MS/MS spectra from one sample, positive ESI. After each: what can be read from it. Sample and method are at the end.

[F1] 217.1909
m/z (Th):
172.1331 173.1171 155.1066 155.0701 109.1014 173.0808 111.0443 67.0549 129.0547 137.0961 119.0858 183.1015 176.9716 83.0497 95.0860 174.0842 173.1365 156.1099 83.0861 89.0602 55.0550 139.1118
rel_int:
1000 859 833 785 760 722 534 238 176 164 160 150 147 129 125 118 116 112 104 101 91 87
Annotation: Ion formula probably C11H25N2O2+. Another ion of the same compound would help confirm this. Much of the strong signal is not assigned to this ion. It comes off at 2.7 min.

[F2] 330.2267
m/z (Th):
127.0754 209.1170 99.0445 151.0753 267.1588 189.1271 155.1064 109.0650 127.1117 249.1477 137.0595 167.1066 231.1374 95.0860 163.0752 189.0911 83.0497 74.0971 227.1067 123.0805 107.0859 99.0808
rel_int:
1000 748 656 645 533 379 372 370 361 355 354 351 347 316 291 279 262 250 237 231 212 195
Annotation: Ion formula probably C17H32NO5+. A better scan would help confirm this. Estimated probability 0.89. It comes off at 2.8 min.
Assigned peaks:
- 267.1588 C15H23O4+
- 167.1066 C10H15O2+
- 163.0752 C10H11O2+
- 155.1064 C9H15O2+
- 151.0753 C9H11O2+
- 137.0595 C8H9O2+
- 127.1117 C8H15O+
- 127.0754 C7H11O2+
- 123.0805 C8H11O+
- 109.0650 C7H9O+
- 107.0859 C8H11+
- 99.0808 C6H11O+
- 99.0445 C5H7O2+
- 95.0860 C7H11+
- 83.0497 C5H7O+

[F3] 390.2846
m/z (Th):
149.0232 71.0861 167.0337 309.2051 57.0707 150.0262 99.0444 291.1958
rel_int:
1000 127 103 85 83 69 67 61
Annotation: Ion formula probably C20H40NO6+. A better scan would help confirm this. Estimated probability 0.76. It comes off at 2.9 min.
Assigned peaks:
- 291.1958 C18H27O3+
- 167.0337 C8H7O4+
- 149.0232 C8H5O3+
- 99.0444 C5H7O2+
- 71.0861 C5H11+
- 57.0707 C4H9+

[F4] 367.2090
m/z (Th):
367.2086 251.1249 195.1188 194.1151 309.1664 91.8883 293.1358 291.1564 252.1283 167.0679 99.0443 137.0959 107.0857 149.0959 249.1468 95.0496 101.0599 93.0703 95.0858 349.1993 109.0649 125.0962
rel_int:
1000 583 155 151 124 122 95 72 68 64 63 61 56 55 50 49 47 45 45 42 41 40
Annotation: Probably not a sample metabolite as such: magnesium adduct ion, MgC16H36O5Cl+. Estimated probability 0.67. It comes off at 3.2 min.

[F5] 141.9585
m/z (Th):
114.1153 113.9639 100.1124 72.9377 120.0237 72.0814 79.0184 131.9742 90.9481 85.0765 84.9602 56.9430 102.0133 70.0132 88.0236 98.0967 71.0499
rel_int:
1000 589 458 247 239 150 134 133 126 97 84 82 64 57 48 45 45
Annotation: Probably not a sample metabolite as such: iron adduct ion, FeC3H4NO2+. A better scan would help confirm this. Estimated probability 0.95. It comes off at 2.9 min.

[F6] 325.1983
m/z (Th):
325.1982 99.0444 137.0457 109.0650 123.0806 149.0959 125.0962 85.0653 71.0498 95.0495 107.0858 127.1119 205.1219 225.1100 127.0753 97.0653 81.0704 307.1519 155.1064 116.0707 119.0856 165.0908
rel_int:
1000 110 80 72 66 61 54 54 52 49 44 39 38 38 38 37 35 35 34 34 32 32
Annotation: Ion formula probably C16H30NaO5+. Another ion of the same compound would help confirm this. Estimated probability 0.66. It comes off at 2.8 min.
Assigned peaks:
- 325.1982 C16H30NaO5+ (precursor)
- 225.1100 C10H18NaO4+
- 205.1219 C13H17O2+
- 165.0908 C10H13O2+
- 155.1064 C9H15O2+
- 149.0959 C10H13O+
- 137.0457 C4H9O5+
- 127.1119 C8H15O+
- 127.0753 C7H11O2+
- 125.0962 C8H13O+
- 123.0806 C8H11O+
- 119.0856 C9H11+
- 109.0650 C7H9O+
- 107.0858 C8H11+
- 99.0444 C5H7O2+
- 97.0653 C6H9O+
- 95.0495 C6H7O+
- 85.0653 C5H9O+
- 81.0704 C6H9+
- 71.0498 C4H7O+

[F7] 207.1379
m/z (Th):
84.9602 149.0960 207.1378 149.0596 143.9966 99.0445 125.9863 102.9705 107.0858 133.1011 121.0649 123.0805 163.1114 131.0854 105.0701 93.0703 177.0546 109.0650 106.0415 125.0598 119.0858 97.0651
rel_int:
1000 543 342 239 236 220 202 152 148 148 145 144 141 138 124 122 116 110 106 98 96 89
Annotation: Composition C13H19O2+; not identified further. Estimated probability 1.00. It comes off at 3.0 min.
Assigned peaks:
- 207.1378 C13H19O2+ (precursor)
- 163.1114 C11H15O+
- 149.0960 C10H13O+
- 149.0596 C9H9O2+
- 133.1011 C10H13+
- 131.0854 C10H11+
- 125.0598 C7H9O2+
- 123.0805 C8H11O+
- 121.0649 C8H9O+
- 119.0858 C9H11+
- 109.0650 C7H9O+
- 107.0858 C8H11+
- 106.0415 C7H6O+•
- 105.0701 C8H9+
- 99.0445 C5H7O2+
- 97.0651 C6H9O+
- 93.0703 C7H9+

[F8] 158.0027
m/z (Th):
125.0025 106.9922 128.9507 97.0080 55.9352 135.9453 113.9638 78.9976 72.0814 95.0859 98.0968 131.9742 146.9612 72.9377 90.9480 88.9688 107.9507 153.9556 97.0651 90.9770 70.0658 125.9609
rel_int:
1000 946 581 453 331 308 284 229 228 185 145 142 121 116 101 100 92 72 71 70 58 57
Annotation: Unassigned. It comes off at 3.3 min.

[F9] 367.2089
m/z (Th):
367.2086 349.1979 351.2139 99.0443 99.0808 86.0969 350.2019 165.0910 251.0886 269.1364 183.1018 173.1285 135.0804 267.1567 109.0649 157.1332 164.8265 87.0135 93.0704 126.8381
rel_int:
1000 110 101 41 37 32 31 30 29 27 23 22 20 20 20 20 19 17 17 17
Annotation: Formula candidates: C16H27N6O4+ (score 0.60, explains 78%). The first would be C16H26N6O4 as [M+H]+. Assuming C16H27N6O4+: main product ions: 349.1979 C16H25N6O3+, 269.1364 C10H17N6O3+, 267.1567 C11H19N6O2+, 251.0886 C9H11N6O3+, 183.1018 C10H15O3+, 173.1285 C8H17N2O2+, 165.0910 C10H13O2+, 157.1332 C8H17N2O+, 135.0804 C9H11O+, 109.0649 C7H9O+, 99.0808 C6H11O+, 99.0443 C5H7O2+, 93.0704 C7H9+, 86.0969 C5H12N+. It comes off at 2.8 min.

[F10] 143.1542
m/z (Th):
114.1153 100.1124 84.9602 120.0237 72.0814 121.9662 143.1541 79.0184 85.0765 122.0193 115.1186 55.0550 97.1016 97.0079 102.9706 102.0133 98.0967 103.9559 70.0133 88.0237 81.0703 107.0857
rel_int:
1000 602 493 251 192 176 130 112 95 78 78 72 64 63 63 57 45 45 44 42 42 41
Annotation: C8H19N2+; most likely C8H18N2 as [M+H]+. No structure assigned. Estimated probability 0.83. It comes off at 3.0 min.
Assigned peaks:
- 143.1541 C8H19N2+ (precursor)
- 100.1124 C6H14N+
- 98.0967 C6H12N+
- 97.1016 C7H13+
- 85.0765 C4H9N2+
- 72.0814 C4H10N+
- 55.0550 C4H7+

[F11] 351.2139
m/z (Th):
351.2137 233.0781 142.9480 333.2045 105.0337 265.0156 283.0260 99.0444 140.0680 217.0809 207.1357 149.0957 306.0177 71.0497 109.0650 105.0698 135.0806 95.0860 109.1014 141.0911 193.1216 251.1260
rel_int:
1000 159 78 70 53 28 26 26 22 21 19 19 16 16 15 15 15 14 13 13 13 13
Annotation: Ion formula probably C18H32NaO5+. It comes off at 3.2 min.

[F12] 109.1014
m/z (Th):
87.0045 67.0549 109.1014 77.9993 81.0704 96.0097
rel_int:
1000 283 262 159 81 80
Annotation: Composition C8H13+; not identified further. A better scan would help confirm this. Much of the strong signal is not assigned to this ion. It comes off at 2.8 min.

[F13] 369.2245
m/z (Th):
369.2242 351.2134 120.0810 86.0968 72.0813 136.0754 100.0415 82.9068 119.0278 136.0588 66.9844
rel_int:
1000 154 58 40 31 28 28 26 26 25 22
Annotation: By mass alone: 120.0810 C8H10N+, 86.0968 C5H12N+, 72.0813 C4H10N+. Commonly read as 120.0810 (phenylalanine immonium), 86.0968 (leucine or isoleucine immonium), though other structures fit. It comes off at 2.5 min.

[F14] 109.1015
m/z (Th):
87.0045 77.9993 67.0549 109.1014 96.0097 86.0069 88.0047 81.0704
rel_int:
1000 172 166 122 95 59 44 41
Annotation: Composition C8H13+; not identified further. A better scan would help confirm this. Much of the strong signal is not assigned to this ion. It comes off at 2.5 min.

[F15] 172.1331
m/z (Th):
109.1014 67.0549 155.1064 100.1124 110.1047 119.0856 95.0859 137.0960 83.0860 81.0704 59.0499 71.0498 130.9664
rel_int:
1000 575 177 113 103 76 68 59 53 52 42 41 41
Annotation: C9H18NO2+; most likely C9H14O2 as [M+NH4]+. No structure assigned. Estimated probability 0.89. It comes off at 2.8 min.
Assigned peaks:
- 155.1064 C9H15O2+
- 137.0960 C9H13O+
- 119.0856 C9H11+
- 109.1014 C8H13+
- 95.0859 C7H11+
- 83.0860 C6H11+
- 81.0704 C6H9+
- 71.0498 C4H7O+
- 67.0549 C5H7+
- 59.0499 C3H7O+

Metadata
Species: Homo sapiens
Instrument: Q Exactive
Study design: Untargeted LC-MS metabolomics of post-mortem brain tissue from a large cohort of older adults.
Material: brain tissue
Dataset: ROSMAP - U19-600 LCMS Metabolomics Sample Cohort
Keywords: brain
